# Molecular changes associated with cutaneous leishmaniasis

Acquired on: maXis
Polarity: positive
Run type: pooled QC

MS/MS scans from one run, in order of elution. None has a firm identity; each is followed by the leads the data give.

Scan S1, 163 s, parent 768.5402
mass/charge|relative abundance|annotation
209.1315|8|C16H17+
292.2033|13|C16H26N3O2+
293.1895|8|C21H25O+
302.1887|13|
376.2613|100|
377.2645|23|
394.2705|9|
398.2427|37|
399.2455|4|
Ion formula probably C42H70N7O6+. Another ion of the same compound would help confirm this.

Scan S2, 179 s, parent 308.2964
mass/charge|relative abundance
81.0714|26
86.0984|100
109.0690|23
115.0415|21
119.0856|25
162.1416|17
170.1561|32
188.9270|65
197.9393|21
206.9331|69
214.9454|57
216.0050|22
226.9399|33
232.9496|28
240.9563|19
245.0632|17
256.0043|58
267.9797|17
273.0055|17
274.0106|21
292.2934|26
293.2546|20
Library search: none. No formula scored well.

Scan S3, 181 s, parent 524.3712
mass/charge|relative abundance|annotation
86.0994|65|
98.9876|6|
104.1096|36|
125.0018|61|
184.0759|100|C12H10NO+
185.0778|8|
524.3694|6|
Ion formula C26H55NO7P+; adduct and structure open. This scan alone may not settle the call.

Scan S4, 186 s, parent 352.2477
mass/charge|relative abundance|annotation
81.0215|100|
85.0859|20|
94.0305|35|C5H4NO+
95.0370|16|
96.0839|18|
97.0681|17|
105.0798|22|
108.0435|25|C6H6NO+
119.0893|15|
127.0643|15|
136.0733|13|
143.0938|14|
150.0896|13|
165.1121|12|C7H17O4+ (loss of C13H17N)
168.1403|17|C10H18NO+ (loss of C10H16O3)
170.0010|15|
194.1174|78|C11H16NO2+ (loss of C9H18O2)
229.0794|22|
243.9272|13|
244.9531|16|
304.1448|11|
312.3178|15|
Ion formula probably C20H34NO4+.

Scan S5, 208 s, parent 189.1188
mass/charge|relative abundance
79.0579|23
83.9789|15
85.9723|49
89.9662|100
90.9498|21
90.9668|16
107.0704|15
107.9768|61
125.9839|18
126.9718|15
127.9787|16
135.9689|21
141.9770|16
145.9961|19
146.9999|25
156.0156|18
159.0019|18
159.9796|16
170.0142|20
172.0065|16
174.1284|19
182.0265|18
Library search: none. No formula scored well.

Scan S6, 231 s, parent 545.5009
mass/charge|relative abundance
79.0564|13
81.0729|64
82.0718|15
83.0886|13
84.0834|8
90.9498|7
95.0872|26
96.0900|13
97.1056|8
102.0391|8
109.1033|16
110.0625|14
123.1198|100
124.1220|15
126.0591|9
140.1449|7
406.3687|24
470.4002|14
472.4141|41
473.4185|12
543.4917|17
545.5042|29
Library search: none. No formula scored well.

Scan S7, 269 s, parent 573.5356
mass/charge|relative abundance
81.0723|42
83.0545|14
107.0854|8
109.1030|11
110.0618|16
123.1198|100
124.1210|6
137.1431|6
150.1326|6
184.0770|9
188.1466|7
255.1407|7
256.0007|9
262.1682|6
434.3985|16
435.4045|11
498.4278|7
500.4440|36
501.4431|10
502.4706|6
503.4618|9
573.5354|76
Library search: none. No formula scored well.

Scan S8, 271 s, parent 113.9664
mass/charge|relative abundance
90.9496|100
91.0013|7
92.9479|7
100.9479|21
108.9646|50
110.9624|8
Reads as inorganic or metal-containing ion. This scan alone may not settle the call.
